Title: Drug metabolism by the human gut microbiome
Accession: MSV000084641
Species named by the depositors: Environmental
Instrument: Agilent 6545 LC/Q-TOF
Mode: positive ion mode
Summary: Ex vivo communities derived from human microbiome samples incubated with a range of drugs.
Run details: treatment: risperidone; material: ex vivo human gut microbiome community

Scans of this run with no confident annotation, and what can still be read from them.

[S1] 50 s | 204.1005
115.055 10 C9H7+
118.064 38 C8H8N+
130.063 8 C9H8N+
131.071 9
132.080 22 C9H10N+
146.933 14
159.065 13
159.071 9
160.060 14
160.076 100 C10H10NO+
Annotation: Ion formula probably C12H14NO2+.

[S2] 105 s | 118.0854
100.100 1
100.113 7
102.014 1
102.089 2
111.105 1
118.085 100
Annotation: Ion formula probably C5H12NO2+. A better scan would help confirm this.

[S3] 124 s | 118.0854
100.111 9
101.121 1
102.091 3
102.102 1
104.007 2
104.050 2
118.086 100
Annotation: Ion formula probably C5H12NO2+. A better scan would help confirm this.

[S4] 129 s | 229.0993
114.055 4 C5H8NO2+
125.071 35 C6H9N2O+
125.083 5
153.103 8 C8H13N2O+
155.118 8 C8H15N2O+
156.889 14
172.935 23
181.097 100 C9H13N2O2+
182.101 15
183.112 10 C9H15N2O2+
Annotation: Likely formula C10H16N2O2S ([M+H]+, ion C10H17N2O2S+). A better scan would help confirm this.
Candidates for C10H16N2O2S [M+H]+, with the chance of each: cyclo(methionylpropyl), CSCCC1NC(=O)C2CCCN2C1=O (42%) | none of these (58%)

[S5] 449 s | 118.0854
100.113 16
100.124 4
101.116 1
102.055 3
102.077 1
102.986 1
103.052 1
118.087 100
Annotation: Ion formula probably C5H12NO2+.

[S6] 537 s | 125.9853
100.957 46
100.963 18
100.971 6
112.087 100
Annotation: Likely inorganic or metal-containing ion.

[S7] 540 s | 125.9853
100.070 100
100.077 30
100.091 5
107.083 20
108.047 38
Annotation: Likely inorganic or metal-containing ion. A better scan would help confirm this.

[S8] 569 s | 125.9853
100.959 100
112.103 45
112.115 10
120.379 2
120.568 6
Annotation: Likely inorganic or metal-containing ion. A better scan would help confirm this.

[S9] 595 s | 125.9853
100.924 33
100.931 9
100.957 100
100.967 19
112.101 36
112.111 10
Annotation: Likely inorganic or metal-containing ion.

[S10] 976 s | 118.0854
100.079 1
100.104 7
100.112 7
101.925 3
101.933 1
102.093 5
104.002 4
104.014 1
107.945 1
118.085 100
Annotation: Ion formula probably C5H12NO2+. A better scan would help confirm this.
